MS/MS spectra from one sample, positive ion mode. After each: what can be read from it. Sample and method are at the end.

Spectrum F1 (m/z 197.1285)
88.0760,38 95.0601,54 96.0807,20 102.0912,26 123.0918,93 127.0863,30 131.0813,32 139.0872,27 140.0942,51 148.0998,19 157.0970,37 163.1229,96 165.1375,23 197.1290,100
Composition C10H17N2O2+; not identified further. Retention 11.0 min.
Annotated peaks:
88.0760 C4H10NO+
95.0601 C5H7N2+
96.0807 C6H10N+
102.0912 C5H12NO+
123.0918 C7H11N2+
127.0863 C6H11N2O+
131.0813 C5H11N2O2+
139.0872 C7H11N2O+
148.0998 C9H12N2+•
157.0970 C7H13N2O2+
197.1290 C10H17N2O2+ (precursor)

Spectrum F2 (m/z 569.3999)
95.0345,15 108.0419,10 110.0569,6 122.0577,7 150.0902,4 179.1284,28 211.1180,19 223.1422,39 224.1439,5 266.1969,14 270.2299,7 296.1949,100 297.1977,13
Best ion formula, uncertain: C26H54N6NaO6+. Retention 11.0 min.
Annotated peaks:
108.0419 C4H7NNaO+
122.0577 C5H9NNaO+
223.1422 C10H20N2NaO2+

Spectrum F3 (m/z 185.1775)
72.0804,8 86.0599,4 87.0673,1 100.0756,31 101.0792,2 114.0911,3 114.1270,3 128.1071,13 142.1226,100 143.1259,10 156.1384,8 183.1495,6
Low-mass fragments fit 156.1384 C9H18NO+, 72.0804 C4H10N+. Formula: undetermined. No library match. Retention 11.1 min.

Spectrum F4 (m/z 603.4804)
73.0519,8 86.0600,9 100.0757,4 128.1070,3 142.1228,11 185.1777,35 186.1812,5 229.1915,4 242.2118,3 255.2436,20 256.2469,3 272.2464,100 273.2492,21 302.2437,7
Best ion formula, uncertain: C30H63N6O6+. Retention 11.1 min.
Annotated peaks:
86.0600 C4H8NO+
100.0757 C5H10NO+
142.1228 C8H16NO+
229.1915 C12H25N2O2+
255.2436 C15H31N2O+
302.2437 C15H32N3O3+
Candidates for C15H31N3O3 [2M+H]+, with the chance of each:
0.21 CCCCCCCCCC(=O)NCC(C(C)C)[N+]([O-])=NO (in silico)
0.79 not listed

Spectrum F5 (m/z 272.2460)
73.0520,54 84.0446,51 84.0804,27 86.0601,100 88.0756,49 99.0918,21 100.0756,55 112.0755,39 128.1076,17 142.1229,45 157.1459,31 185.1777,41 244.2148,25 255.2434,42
Losses from the precursor: C2H4 to 244.2148. Low-mass fragments fit 99.0918 C5H11N2+. Formula: undetermined. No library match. Retention 11.0 min.

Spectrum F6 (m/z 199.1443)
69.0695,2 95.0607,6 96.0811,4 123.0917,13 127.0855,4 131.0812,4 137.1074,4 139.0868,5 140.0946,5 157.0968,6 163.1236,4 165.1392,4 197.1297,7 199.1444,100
Ion C10H19N2O2+, likely [M+H]+ of C10H18N2O2; structure open. Retention 11.2 min.
Annotated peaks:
69.0695 C5H9+
95.0607 C5H7N2+
96.0811 C6H10N+
123.0917 C7H11N2+
127.0855 C6H11N2O+
131.0812 C5H11N2O2+
137.1074 C8H13N2+
139.0868 C7H11N2O+
157.0968 C7H13N2O2+
163.1236 C10H15N2+
199.1444 C10H19N2O2+ (precursor)
Candidates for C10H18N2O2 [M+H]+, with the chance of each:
0.07 Cc1c(C(C)C)n(O)c(C(C)C)[n+]1[O-]
0.04 CC1CC(=NO)C(C(C)C)CC1=NO
0.89 not listed

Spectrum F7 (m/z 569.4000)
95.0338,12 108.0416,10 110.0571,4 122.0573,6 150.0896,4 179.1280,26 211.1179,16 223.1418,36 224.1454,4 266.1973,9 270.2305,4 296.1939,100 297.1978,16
Best ion formula, uncertain: C26H54N6NaO6+. Retention 11.0 min.
Annotated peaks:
108.0416 C4H7NNaO+
122.0573 C5H9NNaO+
150.0896 C7H13NNaO+
223.1418 C10H20N2NaO2+

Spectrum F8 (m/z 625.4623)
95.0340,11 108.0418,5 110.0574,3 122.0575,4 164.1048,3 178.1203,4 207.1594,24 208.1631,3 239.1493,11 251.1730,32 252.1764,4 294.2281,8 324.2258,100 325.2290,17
Best ion formula, uncertain: C30H62N6NaO6+. Retention 11.2 min.
Annotated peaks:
95.0340 C2H7O4+
108.0418 C4H7NNaO+
122.0575 C5H9NNaO+
251.1730 C12H24N2NaO2+

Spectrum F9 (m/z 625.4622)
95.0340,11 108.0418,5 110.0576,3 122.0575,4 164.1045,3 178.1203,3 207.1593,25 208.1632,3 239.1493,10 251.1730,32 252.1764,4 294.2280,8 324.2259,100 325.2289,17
Best ion formula, uncertain: C30H62N6NaO6+. Retention 11.1 min.
Annotated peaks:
95.0340 C2H7O4+
108.0418 C4H7NNaO+
251.1730 C12H24N2NaO2+

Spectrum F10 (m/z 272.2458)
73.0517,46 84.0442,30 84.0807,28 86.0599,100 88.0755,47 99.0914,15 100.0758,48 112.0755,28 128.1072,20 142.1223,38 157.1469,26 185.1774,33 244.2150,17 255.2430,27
Losses from the precursor: C2H4 to 244.2150. Low-mass fragments fit 99.0914 C5H11N2+. Formula: undetermined. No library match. Retention 11.0 min.

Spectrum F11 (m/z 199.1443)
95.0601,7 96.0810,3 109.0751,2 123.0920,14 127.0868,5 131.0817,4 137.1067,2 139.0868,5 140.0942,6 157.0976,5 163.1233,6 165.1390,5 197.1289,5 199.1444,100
Best ion formula, uncertain: C10H19N2O2+. Retention 11.1 min.
Annotated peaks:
95.0601 C5H7N2+
96.0810 C6H10N+
109.0751 C6H9N2+
123.0920 C7H11N2+
127.0868 C6H11N2O+
131.0817 C5H11N2O2+
137.1067 C8H13N2+
139.0868 C7H11N2O+
157.0976 C7H13N2O2+
163.1233 C10H15N2+
199.1444 C10H19N2O2+ (precursor)

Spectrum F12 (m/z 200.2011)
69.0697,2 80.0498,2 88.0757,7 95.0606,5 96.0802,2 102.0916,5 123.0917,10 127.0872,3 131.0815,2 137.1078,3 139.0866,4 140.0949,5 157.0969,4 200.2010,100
Composition C12H26NO+; not identified further. Retention 11.0 min.

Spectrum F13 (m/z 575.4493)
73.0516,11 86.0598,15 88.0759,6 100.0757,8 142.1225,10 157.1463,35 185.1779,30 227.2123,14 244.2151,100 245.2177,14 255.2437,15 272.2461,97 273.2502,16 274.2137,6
Low-mass fragments fit 88.0759 C4H10NO+, 86.0598 C4H8NO+. Formula: undetermined. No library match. Retention 11.2 min.

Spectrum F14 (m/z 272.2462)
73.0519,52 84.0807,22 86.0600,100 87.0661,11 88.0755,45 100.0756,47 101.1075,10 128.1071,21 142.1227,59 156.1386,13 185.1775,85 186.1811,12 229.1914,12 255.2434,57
Low-mass fragments fit 101.1075 C5H13N2+. Formula: undetermined. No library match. Retention 11.1 min.

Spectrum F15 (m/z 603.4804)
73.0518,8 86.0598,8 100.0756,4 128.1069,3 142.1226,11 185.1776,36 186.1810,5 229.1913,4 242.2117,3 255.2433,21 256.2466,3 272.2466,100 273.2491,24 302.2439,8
Best ion formula, uncertain: C30H63N6O6+. Retention 11.1 min.
Annotated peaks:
86.0598 C4H8NO+
142.1226 C8H16NO+
229.1913 C12H25N2O2+
255.2433 C15H31N2O+
302.2439 C15H32N3O3+
Candidates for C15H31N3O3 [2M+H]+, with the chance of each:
0.21 CCCCCCCCCC(=O)NCC(C(C)C)[N+]([O-])=NO (in silico)
0.79 not listed

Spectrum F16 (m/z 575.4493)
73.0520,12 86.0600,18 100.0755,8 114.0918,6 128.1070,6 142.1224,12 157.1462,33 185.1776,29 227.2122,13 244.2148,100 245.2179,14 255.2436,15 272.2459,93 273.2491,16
Low-mass fragments fit 114.0918 C6H12NO+, 86.0600 C4H8NO+. Formula: undetermined. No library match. Retention 11.2 min.

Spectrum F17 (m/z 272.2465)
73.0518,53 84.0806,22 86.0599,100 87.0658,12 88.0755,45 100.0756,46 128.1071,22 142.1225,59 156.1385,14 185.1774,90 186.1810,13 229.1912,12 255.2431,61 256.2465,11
Formula: undetermined. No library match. Retention 11.1 min.

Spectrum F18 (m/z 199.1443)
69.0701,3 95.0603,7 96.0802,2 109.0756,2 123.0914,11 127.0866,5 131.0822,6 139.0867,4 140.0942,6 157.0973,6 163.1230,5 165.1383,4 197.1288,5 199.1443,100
Best ion formula, uncertain: C10H19N2O2+. Retention 11.2 min.
Annotated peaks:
69.0701 C5H9+
95.0603 C5H7N2+
96.0802 C6H10N+
109.0756 C6H9N2+
123.0914 C7H11N2+
127.0866 C6H11N2O+
131.0822 C5H11N2O2+
139.0867 C7H11N2O+
157.0973 C7H13N2O2+
163.1230 C10H15N2+
199.1443 C10H19N2O2+ (precursor)

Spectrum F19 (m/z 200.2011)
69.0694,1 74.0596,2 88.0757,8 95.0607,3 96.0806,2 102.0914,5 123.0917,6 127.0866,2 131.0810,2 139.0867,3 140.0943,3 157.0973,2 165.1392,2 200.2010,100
Likely Dodecanamide, CCCCCCCCCCCC(N)=O or a close isomer (C12H25NO, [M+H]+). Retention 11.0 min.

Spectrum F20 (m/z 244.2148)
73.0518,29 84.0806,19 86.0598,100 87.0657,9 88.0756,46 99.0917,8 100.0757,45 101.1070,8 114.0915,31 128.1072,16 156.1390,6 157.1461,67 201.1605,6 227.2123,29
Low-mass fragments fit 101.1070 C5H13N2+, 99.0917 C5H11N2+. Formula: undetermined. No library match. Retention 11.2 min.

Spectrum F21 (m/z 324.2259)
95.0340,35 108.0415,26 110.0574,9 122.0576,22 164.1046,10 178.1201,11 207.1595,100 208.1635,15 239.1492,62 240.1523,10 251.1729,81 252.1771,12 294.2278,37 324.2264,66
Ion C15H31N3NaO3+, likely [M+Na]+ of C15H31N3O3; structure open. Another ion of the same compound would help confirm this. Retention 11.1 min.
Annotated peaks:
108.0415 C4H7NNaO+
110.0574 C4H9NNaO+
122.0576 C5H9NNaO+
164.1046 C8H15NNaO+
178.1201 C9H17NNaO+
251.1729 C12H24N2NaO2+
324.2264 C15H31N3NaO3+ (precursor)

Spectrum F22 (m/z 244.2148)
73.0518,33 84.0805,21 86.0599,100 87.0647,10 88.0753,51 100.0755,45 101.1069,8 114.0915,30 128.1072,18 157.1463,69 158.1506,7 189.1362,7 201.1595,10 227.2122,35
Formula: undetermined. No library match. Retention 11.2 min.

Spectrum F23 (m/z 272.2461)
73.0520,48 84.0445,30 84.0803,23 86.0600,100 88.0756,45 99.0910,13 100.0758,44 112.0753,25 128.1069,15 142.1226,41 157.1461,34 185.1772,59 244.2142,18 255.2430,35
Losses from the precursor: C2H4 to 244.2142. Formula: undetermined. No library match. Retention 11.1 min.

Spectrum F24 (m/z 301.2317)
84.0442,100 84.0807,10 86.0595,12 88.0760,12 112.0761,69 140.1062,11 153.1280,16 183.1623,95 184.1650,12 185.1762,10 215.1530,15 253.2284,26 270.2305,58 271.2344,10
Losses from the precursor: CH4S to 253.2284. Low-mass fragments fit 153.1280 C10H17O+, 112.0761 C6H10NO+, 88.0760 C4H10NO+, 86.0595 C4H8NO+, 84.0807 C5H10N+, 84.0442 C4H6NO+. Formula: undetermined. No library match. Retention 10.9 min.

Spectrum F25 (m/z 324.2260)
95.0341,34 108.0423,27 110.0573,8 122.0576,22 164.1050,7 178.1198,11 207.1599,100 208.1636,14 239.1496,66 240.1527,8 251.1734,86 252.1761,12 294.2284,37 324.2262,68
Ion C15H31N3NaO3+, likely [M+Na]+ of C15H31N3O3; structure open. Another ion of the same compound would help confirm this. Retention 11.1 min.
Annotated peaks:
108.0423 C4H7NNaO+
110.0573 C4H9NNaO+
122.0576 C5H9NNaO+
164.1050 C8H15NNaO+
178.1198 C9H17NNaO+
251.1734 C12H24N2NaO2+
324.2262 C15H31N3NaO3+ (precursor)

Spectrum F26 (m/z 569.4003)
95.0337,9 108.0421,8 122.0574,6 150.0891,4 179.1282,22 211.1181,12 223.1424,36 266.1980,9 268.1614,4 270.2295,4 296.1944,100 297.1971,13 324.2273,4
Best ion formula, uncertain: C26H54N6NaO6+. Retention 11.1 min.
Annotated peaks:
108.0421 C4H7NNaO+
122.0574 C5H9NNaO+
150.0891 C7H13NNaO+
223.1424 C10H20N2NaO2+
266.1980 C13H24N5O+
270.2295 C13H28N5O+

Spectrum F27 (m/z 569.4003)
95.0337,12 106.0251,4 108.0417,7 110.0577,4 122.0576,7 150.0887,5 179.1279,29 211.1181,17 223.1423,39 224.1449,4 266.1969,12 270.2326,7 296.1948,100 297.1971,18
Best ion formula, uncertain: C26H54N6NaO6+. Retention 11.0 min.
Annotated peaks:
108.0417 C4H7NNaO+
122.0576 C5H9NNaO+
150.0887 C7H13NNaO+
223.1423 C10H20N2NaO2+

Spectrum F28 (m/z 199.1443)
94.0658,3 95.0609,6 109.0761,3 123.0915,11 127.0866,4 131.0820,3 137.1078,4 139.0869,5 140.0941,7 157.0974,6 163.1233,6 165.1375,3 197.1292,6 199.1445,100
Best ion formula, uncertain: C10H19N2O2+. Retention 11.2 min.
Annotated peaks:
94.0658 C6H8N+
95.0609 C5H7N2+
109.0761 C6H9N2+
123.0915 C7H11N2+
127.0866 C6H11N2O+
131.0820 C5H11N2O2+
137.1078 C8H13N2+
139.0869 C7H11N2O+
157.0974 C7H13N2O2+
163.1233 C10H15N2+
199.1445 C10H19N2O2+ (precursor)

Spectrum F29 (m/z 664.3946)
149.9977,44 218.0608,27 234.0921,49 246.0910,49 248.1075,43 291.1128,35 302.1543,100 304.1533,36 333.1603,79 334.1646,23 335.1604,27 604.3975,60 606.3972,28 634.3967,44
Formula: undetermined. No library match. Retention 11.2 min.

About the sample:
Species: Burkholderia cenocepacia
MS platform: impact II
Genotype: wild type
Method: positive mode, impact II
Strain: K56-2
Medium: M9 minimal medium
Extract: ethyl acetate
Data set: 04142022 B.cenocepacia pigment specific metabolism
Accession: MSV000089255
